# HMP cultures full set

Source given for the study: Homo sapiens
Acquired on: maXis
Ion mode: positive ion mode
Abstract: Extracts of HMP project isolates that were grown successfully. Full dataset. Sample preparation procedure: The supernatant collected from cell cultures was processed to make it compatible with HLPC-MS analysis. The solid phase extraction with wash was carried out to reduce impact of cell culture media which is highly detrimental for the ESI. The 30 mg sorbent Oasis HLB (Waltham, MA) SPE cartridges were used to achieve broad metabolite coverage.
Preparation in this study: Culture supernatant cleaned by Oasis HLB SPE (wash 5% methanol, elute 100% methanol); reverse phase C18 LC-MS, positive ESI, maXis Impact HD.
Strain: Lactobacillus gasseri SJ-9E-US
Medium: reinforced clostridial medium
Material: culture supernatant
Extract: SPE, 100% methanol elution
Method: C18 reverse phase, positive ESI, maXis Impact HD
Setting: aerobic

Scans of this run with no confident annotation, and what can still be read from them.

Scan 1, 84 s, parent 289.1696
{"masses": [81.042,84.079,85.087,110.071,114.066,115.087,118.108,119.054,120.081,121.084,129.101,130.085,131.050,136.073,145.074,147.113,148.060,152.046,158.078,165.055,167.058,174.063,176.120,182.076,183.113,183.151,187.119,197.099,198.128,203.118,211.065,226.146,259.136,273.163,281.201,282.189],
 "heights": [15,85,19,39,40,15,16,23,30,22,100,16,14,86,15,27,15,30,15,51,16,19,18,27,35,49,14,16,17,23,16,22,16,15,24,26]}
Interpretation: By mass alone: 115.087 C5H11N2O+. No confident formula. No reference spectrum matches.

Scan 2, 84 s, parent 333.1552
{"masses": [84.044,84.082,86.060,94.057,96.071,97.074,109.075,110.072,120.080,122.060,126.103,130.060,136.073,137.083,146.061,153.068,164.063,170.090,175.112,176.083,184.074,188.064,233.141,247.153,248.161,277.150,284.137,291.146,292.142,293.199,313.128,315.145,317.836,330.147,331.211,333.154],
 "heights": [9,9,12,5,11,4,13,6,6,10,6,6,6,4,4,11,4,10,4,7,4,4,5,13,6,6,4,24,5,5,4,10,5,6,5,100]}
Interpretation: Losses from the precursor: H2O to 315.145, C3H2O3 to 247.153. By mass alone: 109.075 C6H9N2+, 86.060 C4H8NO+, 84.044 C4H6NO+. Tentative formulas, best first: C16H21N4O4+ (score 0.17, explains 71%). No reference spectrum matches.

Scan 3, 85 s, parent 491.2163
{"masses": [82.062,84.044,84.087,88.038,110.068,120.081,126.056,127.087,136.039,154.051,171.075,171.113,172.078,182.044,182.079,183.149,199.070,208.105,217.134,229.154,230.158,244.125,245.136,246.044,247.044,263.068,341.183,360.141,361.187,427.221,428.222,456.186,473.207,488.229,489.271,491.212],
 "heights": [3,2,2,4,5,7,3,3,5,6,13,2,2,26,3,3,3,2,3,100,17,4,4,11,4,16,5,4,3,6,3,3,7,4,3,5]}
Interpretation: Ion C20H35N4O8S+, likely [M+H]+ of C20H34N4O8S; structure open. Confidence 0.89.
Peaks: 491.212 C20H35N4O8S+ (precursor); 473.207 C20H33N4O7S+ (loss of H2O); 246.044 C9H12NO5S+; 229.154 C11H21N2O3+; 182.044 C8H8NO4+; 171.075 C7H11N2O3+; 136.039 C7H6NO2+; 88.038 C3H6NO2+

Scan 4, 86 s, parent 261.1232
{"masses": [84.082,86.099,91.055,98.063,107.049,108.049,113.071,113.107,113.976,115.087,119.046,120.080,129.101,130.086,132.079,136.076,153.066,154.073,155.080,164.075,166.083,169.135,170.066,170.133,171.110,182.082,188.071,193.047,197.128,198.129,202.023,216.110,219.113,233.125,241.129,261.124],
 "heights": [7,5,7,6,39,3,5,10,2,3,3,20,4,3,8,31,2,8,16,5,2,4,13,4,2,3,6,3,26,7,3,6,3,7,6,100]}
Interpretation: Tentatively cyclo(tyrosyl-prolyl), O=C1NC(Cc2ccc(O)cc2)C(=O)N2CCCC12 or a related isomer (C14H16N2O3, [M+H]+). Confidence 0.58.
Peaks: 261.124 C14H17N2O3+ (precursor); 219.113 C12H15N2O2+ (loss of C2H2O); 188.071 C11H10NO2+ (loss of C3H7NO); 155.080 C7H11N2O2+; 154.073 C7H10N2O2+•; 153.066 C7H9N2O2+; 136.076 C8H10NO+; 132.079 C9H10N+; 130.086 C6H12NO2+; 119.046 C3H7N2O3+; 115.087 C5H11N2O+; 113.107 C6H13N2+; 113.071 C5H9N2O+; 107.049 C7H7O+; 91.055 C7H7+; 84.082 C5H10N+
Structure candidates for C14H16N2O3 [M+H]+, most likely first: cyclo(tyrosyl-prolyl), O=C1NC(Cc2ccc(O)cc2)C(=O)N2CCCC12 0.58; none of these 0.42

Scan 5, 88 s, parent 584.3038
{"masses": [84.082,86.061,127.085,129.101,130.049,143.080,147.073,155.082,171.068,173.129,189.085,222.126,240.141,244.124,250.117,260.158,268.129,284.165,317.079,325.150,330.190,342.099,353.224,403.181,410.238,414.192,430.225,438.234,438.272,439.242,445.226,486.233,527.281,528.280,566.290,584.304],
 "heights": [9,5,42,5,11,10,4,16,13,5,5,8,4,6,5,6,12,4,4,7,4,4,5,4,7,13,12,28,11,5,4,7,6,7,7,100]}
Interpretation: Ion C25H42N7O9+, likely [M+H]+ of C25H41N7O9; structure open. This scan alone may not settle the call. Confidence 0.75.
Peaks: 584.304 C25H42N7O9+ (precursor); 566.290 C25H40N7O8+ (loss of H2O); 528.280 C22H38N7O8+ (loss of C3H4O); 527.281 C23H39N6O8+ (loss of C2H3NO); 486.233 C24H32N5O6+ (loss of CH10N2O3); 445.226 C19H33N4O8+; 438.234 C20H32N5O6+; 430.225 C13H32N7O9+; 403.181 C16H27N4O8+; 353.224 C22H29N2O2+; 342.099 C7H16N7O9+; 250.117 C12H16N3O3+; 244.124 C5H18N5O6+; 222.126 C16H16N+; 171.068 C11H9NO+•; 155.082 C7H11N2O2+; 143.080 C6H11N2O2+; 130.049 C5H8NO3+; 127.085 C6H11N2O+; 86.061 C4H8NO+; 84.082 C5H10N+

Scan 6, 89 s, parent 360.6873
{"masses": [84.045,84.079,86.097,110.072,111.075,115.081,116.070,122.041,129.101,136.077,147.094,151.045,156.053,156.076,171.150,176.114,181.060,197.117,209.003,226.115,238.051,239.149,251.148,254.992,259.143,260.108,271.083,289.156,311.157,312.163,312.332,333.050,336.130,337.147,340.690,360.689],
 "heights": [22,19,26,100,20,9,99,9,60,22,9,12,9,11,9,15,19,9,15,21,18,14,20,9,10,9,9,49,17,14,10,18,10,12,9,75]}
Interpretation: By mass alone: 116.070 C5H10NO2+, 86.097 C5H12N+, 84.045 C4H6NO+. No confident formula. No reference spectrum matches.

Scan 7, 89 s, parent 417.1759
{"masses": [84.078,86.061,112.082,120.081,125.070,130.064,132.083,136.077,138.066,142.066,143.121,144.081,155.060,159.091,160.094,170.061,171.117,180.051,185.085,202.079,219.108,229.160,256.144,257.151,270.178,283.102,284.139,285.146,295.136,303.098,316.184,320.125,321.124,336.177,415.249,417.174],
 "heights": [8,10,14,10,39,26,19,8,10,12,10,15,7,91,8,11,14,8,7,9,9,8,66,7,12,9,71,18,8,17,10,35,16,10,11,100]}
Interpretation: Tentatively O=C(O)CC(NC(=O)C(Cc1c[nH]c2ccccc12)NC(=O)C1CCCN1)C(=O)O or a related isomer (C20H24N4O6, [M+H]+). Confidence 0.56.
Peaks: 417.174 C20H25N4O6+ (precursor); 321.124 C19H17N2O3+ (loss of CH8N2O3); 303.098 C15H15N2O5+; 284.139 C16H18N3O2+; 283.102 C11H15N4O5+; 256.144 C15H18N3O+; 229.160 C16H21O+; 219.108 C7H15N4O4+; 180.051 C5H10NO6+; 171.117 C13H15+; 159.091 C10H11N2+; 155.060 C10H7N2+; 144.081 C10H10N+; 142.066 C10H8N+; 138.066 C6H8N3O+; 130.064 C9H8N+; 125.070 C6H9N2O+
Structure candidates for C20H24N4O6 [M+H]+, most likely first: O=C(O)CC(NC(=O)C(Cc1c[nH]c2ccccc12)NC(=O)C1CCCN1)C(=O)O 0.56; none of these 0.44

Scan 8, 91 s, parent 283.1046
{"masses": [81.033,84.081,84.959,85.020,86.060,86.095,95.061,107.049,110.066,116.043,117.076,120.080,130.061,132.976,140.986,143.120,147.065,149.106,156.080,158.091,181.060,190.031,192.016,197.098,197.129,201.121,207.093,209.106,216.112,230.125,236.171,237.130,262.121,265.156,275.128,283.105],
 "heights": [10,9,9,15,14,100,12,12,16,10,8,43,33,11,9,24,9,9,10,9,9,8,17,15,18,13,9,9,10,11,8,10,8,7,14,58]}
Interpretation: Tentatively cyclo(tyrosyl-prolyl), O=C1NC(Cc2ccc(O)cc2)C(=O)N2CCCC12 or a related isomer (C14H16N2O3, [M+Na]+). This ion alone may not settle the call. Confidence 0.67.
Peaks: 283.105 C14H16N2NaO3+ (precursor); 209.106 C14H13N2+ (loss of H3NaO3); 181.060 C8H9N2O3+; 156.080 C11H10N+; 149.106 C9H13N2+; 132.976 C4NNaO3+•; 130.061 C7H9NNa+; 107.049 C7H7O+; 95.061 C5H7N2+; 86.095 C5H12N+; 86.060 C4H8NO+; 84.081 C5H10N+; 81.033 C5H5O+

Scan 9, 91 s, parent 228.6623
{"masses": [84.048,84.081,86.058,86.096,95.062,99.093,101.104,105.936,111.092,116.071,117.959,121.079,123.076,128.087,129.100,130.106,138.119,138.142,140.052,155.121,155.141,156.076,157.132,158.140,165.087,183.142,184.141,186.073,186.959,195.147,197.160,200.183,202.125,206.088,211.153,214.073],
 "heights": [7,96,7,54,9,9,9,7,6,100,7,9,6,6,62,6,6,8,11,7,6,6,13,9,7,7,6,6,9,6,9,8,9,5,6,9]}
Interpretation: No confident formula. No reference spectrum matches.

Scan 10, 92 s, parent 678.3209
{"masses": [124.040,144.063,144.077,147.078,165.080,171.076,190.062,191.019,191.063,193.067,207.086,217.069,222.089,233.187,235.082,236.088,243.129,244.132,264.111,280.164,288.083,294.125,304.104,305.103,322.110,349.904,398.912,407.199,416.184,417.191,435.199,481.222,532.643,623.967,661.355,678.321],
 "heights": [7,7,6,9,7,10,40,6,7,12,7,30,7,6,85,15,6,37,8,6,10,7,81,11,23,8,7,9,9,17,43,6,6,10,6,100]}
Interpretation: Tentative composition C29H44N9O10+. Confidence 0.84.
Peaks: 678.321 C29H44N9O10+ (precursor); 264.111 C16H14N3O+; 243.129 C6H19N4O6+; 217.069 C9H13O6+; 190.062 C9H8N3O2+; 171.076 C7H11N2O3+; 147.078 C8H9N3+•; 144.077 C5H10N3O2+; 124.040 C6H6NO2+

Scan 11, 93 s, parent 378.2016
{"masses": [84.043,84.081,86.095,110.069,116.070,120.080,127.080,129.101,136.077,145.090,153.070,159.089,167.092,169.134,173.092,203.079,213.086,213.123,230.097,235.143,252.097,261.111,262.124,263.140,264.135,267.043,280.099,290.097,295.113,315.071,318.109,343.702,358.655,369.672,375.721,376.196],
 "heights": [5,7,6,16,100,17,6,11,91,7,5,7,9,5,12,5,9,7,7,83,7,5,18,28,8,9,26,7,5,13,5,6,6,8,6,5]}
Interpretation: Tentatively Val-Tyr-Pro, CC(C)C(N)C(=O)NC(Cc1ccc(O)cc1)C(=O)N1CCCC1C(=O)O or a related isomer (C19H27N3O5, [M+H]+). Confidence 0.51.
Peaks: 263.140 C14H19N2O3+; 262.124 C18H16NO+; 261.111 C15H17O4+; 252.097 C11H14N3O4+; 235.143 C13H19N2O2+; 230.097 C17H12N+; 213.123 C10H17N2O3+; 213.086 C9H13N2O4+; 173.092 C7H13N2O3+; 169.134 C9H17N2O+; 167.092 C6H15O5+; 153.070 C12H9+; 116.070 C5H10NO2+; 86.095 C5H12N+; 84.081 C5H10N+
Structure candidates for C19H27N3O5 [M+H]+, most likely first: Val-Tyr-Pro, CC(C)C(N)C(=O)NC(Cc1ccc(O)cc1)C(=O)N1CCCC1C(=O)O 0.33; Tyr-Val-Pro, CC(C)C(NC(=O)C(N)Cc1ccc(O)cc1)C(=O)N1CCCC1C(=O)O 0.09; none of these 0.58

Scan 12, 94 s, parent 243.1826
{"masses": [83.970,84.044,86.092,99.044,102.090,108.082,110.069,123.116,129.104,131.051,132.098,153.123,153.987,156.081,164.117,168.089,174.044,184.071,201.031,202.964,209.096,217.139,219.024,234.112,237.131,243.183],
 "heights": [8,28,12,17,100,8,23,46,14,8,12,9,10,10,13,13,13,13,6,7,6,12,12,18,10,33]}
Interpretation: By mass alone: 123.116 C9H15+, 84.044 C4H6NO+. No confident formula. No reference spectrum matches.

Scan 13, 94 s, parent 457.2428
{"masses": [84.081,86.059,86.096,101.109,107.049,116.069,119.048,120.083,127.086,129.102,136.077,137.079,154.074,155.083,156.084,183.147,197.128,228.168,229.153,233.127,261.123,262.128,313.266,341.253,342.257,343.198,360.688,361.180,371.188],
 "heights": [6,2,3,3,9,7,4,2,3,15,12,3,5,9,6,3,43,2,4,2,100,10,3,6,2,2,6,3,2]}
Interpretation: Tentatively Mabetailiamide, CC(C)C1NC(=O)C2CCCN2C(=O)C(Cc2ccc(O)cc2)NC(=O)C2CCCN2C1=O or a related isomer (C24H32N4O5, [M+H]+). Confidence 0.52.
Peaks: 261.123 C14H17N2O3+; 197.128 C10H17N2O2+; 107.049 C7H7O+; 84.081 C5H10N+
Structure candidates for C24H32N4O5 [M+H]+, most likely first: Mabetailiamide, CC(C)C1NC(=O)C2CCCN2C(=O)C(Cc2ccc(O)cc2)NC(=O)C2CCCN2C1=O 0.52; none of these 0.48

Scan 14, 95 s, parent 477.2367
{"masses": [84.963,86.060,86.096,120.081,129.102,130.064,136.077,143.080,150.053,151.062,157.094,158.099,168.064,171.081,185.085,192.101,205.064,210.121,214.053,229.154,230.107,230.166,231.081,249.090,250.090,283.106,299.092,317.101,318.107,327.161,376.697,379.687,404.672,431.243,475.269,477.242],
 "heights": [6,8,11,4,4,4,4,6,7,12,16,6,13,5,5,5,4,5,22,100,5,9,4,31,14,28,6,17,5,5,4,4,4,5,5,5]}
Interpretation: Ion C20H37N4O7S+, likely [M+H]+ of C20H36N4O7S; structure open. Confidence 0.71.
Peaks: 317.101 C12H19N3O5S+•; 283.106 C8H19N4O5S+; 231.081 C17H11O+; 229.154 C11H21N2O3+; 214.053 C9H12NO3S+; 192.101 C11H14NO2+; 185.085 C7H13N4S+; 168.064 C8H10NO3+; 151.062 C6H7N4O+; 130.064 C9H8N+; 86.096 C5H12N+; 86.060 C4H8NO+

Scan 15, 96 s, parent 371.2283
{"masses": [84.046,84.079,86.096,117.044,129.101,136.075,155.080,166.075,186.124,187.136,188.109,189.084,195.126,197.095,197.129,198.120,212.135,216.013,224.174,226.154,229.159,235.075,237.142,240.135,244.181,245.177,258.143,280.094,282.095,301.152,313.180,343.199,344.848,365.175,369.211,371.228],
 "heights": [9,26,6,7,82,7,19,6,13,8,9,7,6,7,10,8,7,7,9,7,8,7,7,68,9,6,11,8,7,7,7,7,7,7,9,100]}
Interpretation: Tentative composition C17H31N4O5+. This scan alone may not settle the call. Confidence 0.85.
Peaks: 371.228 C17H31N4O5+ (precursor); 343.199 C15H27N4O5+ (loss of C2H4); 258.143 C11H20N3O4+; 244.181 C15H22N3+; 226.154 C11H20N3O2+; 224.174 C12H22N3O+; 197.129 C10H17N2O2+; 197.095 C14H13O+; 186.124 C8H16N3O2+; 155.080 C7H11N2O2+; 136.075 C8H10NO+; 117.044 C7H5N2+; 86.096 C5H12N+; 84.079 C5H10N+

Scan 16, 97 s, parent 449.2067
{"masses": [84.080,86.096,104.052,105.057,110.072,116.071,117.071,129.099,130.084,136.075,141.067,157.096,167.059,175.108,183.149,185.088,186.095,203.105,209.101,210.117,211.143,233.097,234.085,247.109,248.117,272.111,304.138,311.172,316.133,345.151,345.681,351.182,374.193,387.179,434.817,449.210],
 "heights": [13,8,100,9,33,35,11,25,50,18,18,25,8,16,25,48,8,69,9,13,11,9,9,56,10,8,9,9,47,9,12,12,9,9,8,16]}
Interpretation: Tentatively CSCCC(NC(=O)C(NC(=O)C(N)C(C)O)C(C)O)C(=O)N1CCCC1C(=O)O or a related isomer (C18H32N4O7S, [M+H]+). Confidence 0.53.
Peaks: 449.210 C18H33N4O7S+ (precursor); 304.138 C13H22NO7+; 247.109 C10H19N2O3S+; 211.143 C11H19N2O2+; 210.117 C8H20NO3S+; 209.101 C8H17O6+; 186.095 C9H16NOS+; 183.149 C10H19N2O+; 175.108 C7H15N2O3+; 157.096 C7H13N2O2+; 136.075 C8H10NO+; 116.071 C5H10NO2+; 110.072 C5H8N3+; 104.052 C4H10NS+; 86.096 C5H12N+; 84.080 C5H10N+
Structure candidates for C18H32N4O7S [M+H]+, most likely first: CSCCC(NC(=O)C(NC(=O)C(N)C(C)O)C(C)O)C(=O)N1CCCC1C(=O)O 0.53; none of these 0.47
